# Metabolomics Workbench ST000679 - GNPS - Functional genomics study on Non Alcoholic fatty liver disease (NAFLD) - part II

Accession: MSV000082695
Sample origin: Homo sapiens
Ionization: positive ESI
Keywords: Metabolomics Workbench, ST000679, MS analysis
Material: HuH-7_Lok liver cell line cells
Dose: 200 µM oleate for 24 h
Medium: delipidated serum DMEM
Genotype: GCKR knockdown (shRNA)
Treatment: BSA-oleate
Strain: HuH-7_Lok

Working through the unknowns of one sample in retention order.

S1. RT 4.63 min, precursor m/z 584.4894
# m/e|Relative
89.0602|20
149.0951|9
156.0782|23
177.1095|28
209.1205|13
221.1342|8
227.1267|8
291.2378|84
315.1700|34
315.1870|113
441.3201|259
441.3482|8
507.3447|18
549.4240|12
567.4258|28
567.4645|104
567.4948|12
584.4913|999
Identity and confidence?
Neutral losses: NH3 to 567.4645. By mass alone: 89.0602 C4H9O2+.

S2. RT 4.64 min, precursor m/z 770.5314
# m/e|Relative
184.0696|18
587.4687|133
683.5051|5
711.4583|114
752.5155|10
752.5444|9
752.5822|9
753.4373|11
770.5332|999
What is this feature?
Tentative composition C40H78NNaO9P+. Another ion of the same compound would help confirm this.
Peaks: 770.5332 C40H78NNaO9P+ (precursor) | 752.5155 C40H76NNaO8P+ (H2O lost) | 711.4583 C37H69NaO9P+ (C3H9N lost)

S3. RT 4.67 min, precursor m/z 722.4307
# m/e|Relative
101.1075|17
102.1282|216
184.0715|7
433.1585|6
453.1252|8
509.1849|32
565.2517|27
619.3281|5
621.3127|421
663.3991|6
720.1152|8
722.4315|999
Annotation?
By mass alone: 102.1282 C6H16N+. Formula candidates: C35H64NO14+ (score 0.21, explains 90%).

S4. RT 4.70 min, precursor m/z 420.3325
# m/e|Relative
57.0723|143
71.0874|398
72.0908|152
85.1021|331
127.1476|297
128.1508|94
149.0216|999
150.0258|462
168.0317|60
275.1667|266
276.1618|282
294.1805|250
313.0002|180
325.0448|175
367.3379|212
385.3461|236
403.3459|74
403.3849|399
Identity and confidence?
By mass alone: 127.1476 C9H19+, 85.1021 C6H13+.

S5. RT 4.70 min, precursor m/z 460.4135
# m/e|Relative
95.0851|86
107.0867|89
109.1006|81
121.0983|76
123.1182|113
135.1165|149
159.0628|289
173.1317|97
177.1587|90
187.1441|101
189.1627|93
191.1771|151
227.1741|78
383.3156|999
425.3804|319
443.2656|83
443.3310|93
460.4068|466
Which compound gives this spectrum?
Ion formula C30H54NO2+; adduct and structure open. A better scan would help confirm this.

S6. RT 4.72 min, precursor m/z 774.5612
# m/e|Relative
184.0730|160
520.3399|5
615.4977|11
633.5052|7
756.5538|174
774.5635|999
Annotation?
Likely the lipid PC 34:2;O (C42H80NO9P, [M+H]+).
Peaks: 774.5635 C42H81NO9P+ (precursor) | 756.5538 C42H79NO8P+ (H2O lost) | 633.5052 C39H69O6+ (C3H12NO3P lost) | 615.4977 C39H67O5+ (C3H14NO4P lost) | 184.0730 C5H15NO4P+

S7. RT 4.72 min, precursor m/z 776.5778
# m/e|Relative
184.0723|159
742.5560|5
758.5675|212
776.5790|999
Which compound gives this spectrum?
Tentative composition C42H83NO9P+.
Peaks: 776.5790 C42H83NO9P+ (precursor) | 758.5675 C42H81NO8P+ (H2O lost) | 184.0723 C5H15NO4P+

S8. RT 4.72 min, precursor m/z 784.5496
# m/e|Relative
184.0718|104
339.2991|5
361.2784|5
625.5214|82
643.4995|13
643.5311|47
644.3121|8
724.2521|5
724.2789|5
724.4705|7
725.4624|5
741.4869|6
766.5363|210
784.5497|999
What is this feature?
Tentative composition C43H79NO9P+.
Peaks: 784.5497 C43H79NO9P+ (precursor) | 766.5363 C43H77NO8P+ (H2O lost) | 643.5311 C41H71O5+ (C2H8NO4P lost) | 625.5214 C41H69O4+ (C2H10NO5P lost) | 184.0718 C5H15NO4P+

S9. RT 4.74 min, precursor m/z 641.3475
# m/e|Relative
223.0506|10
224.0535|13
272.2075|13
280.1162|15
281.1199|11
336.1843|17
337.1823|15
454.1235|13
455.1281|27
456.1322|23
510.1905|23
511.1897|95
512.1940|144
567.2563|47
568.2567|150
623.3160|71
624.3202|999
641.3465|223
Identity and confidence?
Neutral losses: NH3 to 624.3202.

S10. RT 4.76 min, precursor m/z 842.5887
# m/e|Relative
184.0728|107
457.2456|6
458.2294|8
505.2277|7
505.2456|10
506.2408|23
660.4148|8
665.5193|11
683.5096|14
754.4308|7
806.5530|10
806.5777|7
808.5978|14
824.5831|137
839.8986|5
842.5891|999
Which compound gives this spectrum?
Tentative composition C46H85NO10P+. Another ion of the same compound would help confirm this.
Peaks: 842.5891 C46H85NO10P+ (precursor) | 824.5831 C46H83NO9P+ (H2O lost) | 184.0728 C5H15NO4P+

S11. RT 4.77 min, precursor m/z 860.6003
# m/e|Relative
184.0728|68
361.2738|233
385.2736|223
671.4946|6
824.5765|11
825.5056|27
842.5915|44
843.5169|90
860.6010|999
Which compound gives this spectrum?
Tentative composition C46H87NO11P+.
Candidates for C46H87NO11P [M+H]+, with the chance of each: CCCCCCCCCCCCCCCCCC(=O)OCC(COP(=O)(O)OCC[N+](C)(C)C)OC(=O)CCCCCCC1C(O)CC(=O)C1C=CC(O)CCCCC, p=0.09 | CCCCCCCCCCCCCCCCCC(=O)OC(COC(=O)CCCCCCC1C(O)CC(=O)C1C=CC(O)CCCCC)COP(=O)(O)OCC[N+](C)(C)C, p=0.04 | not listed, p=0.87
Peaks: 860.6010 C46H87NO11P+ (precursor) | 842.5915 C46H85NO10P+ (H2O lost) | 824.5765 C46H83NO9P+ (2 H2O lost) | 361.2738 C23H37O3+ | 184.0728 C5H15NO4P+

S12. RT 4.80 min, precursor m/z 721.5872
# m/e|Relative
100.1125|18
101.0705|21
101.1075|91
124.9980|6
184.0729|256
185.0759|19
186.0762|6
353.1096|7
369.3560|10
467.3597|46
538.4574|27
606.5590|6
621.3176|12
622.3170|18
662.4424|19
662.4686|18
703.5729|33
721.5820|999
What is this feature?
Neutral losses: H2O to 703.5729. Formula candidates: C39H82N2O7P+ (score 0.55, explains 77%). If right, neutral C39H81N2O7P, [M+H]+. Under C39H82N2O7P+: fragment formulas: 703.5729 C39H80N2O6P+, 538.4574 C29H65NO5P+, 467.3597 C23H52N2O5P+, 184.0729 C5H15NO4P+, 101.1075 C5H13N2+, 101.0705 C4H9N2O+, 100.1125 C6H14N+.

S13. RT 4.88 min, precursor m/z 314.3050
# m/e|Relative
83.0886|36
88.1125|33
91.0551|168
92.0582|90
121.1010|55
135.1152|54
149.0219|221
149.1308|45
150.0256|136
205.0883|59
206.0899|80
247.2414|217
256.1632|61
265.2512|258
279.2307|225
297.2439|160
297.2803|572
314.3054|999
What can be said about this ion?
A weak lead: FA 18:1 methyl ester, C19H36O2, [M+NH4]+. A better scan would help confirm this.
Peaks: 314.3054 C19H40NO2+ (precursor) | 297.2803 C19H37O2+ (NH3 lost) | 265.2512 C18H33O+ (CH7NO lost) | 247.2414 C18H31+ (CH9NO2 lost) | 121.1010 C9H13+ (C10H27NO2 lost) | 91.0551 C7H7+

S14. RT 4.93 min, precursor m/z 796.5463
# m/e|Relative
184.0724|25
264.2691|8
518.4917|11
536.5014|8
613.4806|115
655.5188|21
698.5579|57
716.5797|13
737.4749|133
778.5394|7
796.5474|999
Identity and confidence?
Likely the lipid PC 34:2;O (C42H80NO9P, [M+Na]+).
Peaks: 796.5474 C42H80NNaO9P+ (precursor) | 778.5394 C42H78NNaO8P+ (H2O lost) | 737.4749 C39H71NaO9P+ (C3H9N lost) | 716.5797 C42H79NNaO6+ (HPO3 lost) | 264.2691 C18H34N+

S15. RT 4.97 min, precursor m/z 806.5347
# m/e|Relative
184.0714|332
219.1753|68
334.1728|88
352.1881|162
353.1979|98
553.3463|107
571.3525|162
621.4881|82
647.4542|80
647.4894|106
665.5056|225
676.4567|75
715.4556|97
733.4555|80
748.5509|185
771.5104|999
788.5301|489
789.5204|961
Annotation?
Tentative composition C43H78NNaO9P+. Another ion of the same compound would help confirm this.

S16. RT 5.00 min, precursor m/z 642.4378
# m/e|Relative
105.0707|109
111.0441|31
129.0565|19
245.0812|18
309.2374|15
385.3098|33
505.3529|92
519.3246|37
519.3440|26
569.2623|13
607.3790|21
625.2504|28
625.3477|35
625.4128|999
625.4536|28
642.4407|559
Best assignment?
Tentative composition C38H60NO7+.
Candidates for C38H56O7 [M+NH4]+, with the chance of each: CCCCCCCCCCCCCCCC(=O)OCC(O)C1OC(c2ccc(C)cc2)OC2COC(c3ccc(C)cc3)OC21 (in silico), p=0.10 | not listed, p=0.90
Peaks: 642.4407 C38H60NO7+ (precursor) | 625.4128 C38H57O7+ (NH3 lost) | 505.3529 C30H49O6+ (C8H11NO lost) | 105.0707 C8H9+

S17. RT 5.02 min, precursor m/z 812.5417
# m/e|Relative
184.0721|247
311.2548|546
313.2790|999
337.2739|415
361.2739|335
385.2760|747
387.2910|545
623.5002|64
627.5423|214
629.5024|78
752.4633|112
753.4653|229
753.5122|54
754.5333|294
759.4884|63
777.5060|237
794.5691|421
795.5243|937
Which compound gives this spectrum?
Ion formula C44H79NO10P+; adduct and structure open.
Peaks: 777.5060 C44H74O9P+ (H2O + NH3 lost) | 754.5333 C42H77NO8P+ (C2H2O2 lost) | 753.4653 C41H70O10P+ (C3H9N lost) | 752.4633 C41H69O10P+• | 387.2910 C25H39O3+ | 361.2739 C23H37O3+ | 337.2739 C21H37O3+ | 184.0721 C5H15NO4P+

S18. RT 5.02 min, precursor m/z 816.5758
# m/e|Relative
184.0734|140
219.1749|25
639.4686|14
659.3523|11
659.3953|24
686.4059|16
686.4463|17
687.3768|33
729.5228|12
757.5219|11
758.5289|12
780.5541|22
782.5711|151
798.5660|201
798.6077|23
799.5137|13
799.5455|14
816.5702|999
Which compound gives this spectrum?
Neutral losses: H2O to 798.5660, 2 H2O to 780.5541.

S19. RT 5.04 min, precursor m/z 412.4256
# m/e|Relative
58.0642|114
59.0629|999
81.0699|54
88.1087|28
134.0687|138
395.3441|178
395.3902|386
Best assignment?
By mass alone: 81.0699 C6H9+, 58.0642 C3H8N+.

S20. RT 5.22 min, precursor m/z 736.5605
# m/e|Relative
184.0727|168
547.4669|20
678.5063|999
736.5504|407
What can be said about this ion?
Tentative composition C44H71N7NaO+.
Peaks: 678.5063 C42H65N5NaO+ (C2H6N2 lost) | 184.0727 C10H11NNaO+

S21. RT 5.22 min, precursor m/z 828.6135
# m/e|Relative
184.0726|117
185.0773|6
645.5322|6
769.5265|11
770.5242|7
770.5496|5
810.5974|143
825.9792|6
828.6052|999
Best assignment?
Likely the lipid PC 38:3;O (C46H86NO9P, [M+H]+).
Peaks: 828.6052 C46H87NO9P+ (precursor) | 810.5974 C46H85NO8P+ (H2O lost) | 184.0726 C5H15NO4P+

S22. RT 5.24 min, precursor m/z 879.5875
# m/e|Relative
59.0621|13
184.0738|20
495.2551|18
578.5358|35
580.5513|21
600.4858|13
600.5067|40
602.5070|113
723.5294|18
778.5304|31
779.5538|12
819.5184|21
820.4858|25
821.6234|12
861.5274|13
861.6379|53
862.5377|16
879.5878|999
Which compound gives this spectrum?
Tentative composition C48H84N2O10P+.
Peaks: 879.5878 C48H84N2O10P+ (precursor) | 819.5184 C46H76O10P+ (C2H8N2 lost) | 184.0738 C5H15NO4P+

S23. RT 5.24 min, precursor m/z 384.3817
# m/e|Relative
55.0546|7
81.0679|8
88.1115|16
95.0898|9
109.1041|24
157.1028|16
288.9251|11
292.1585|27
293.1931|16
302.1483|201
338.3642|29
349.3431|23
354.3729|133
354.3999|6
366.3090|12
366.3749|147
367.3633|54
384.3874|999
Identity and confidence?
Neutral losses: H2O + NH3 to 349.3431. By mass alone: 88.1115 C5H14N+.

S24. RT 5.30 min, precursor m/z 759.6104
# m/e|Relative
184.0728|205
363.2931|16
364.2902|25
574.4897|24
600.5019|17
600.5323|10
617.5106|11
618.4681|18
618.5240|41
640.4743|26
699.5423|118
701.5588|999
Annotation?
Formula candidates: C42H83N2O9+ (score 0.24, explains 91%).

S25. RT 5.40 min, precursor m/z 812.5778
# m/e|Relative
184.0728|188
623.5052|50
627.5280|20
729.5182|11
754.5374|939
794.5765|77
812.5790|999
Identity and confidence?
C45H83NO9P+; most likely C45H82NO9P as [M+H]+. No structure assigned.
Peaks: 812.5790 C45H83NO9P+ (precursor) | 754.5374 C42H77NO8P+ (C3H6O lost) | 184.0728 C5H15NO4P+
